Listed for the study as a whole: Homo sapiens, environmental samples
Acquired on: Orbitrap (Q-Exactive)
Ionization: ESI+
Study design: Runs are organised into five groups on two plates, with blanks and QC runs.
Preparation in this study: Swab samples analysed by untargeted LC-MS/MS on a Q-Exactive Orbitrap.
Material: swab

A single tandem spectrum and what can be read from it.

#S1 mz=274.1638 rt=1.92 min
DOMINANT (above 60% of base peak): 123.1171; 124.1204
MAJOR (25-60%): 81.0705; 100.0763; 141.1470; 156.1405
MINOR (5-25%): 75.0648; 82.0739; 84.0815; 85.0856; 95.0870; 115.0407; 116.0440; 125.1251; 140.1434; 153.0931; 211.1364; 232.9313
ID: By mass alone: 140.1434 C9H18N+, 100.0763 C5H10NO+, 84.0815 C5H10N+, 81.0705 C6H9+. Formula: undetermined. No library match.
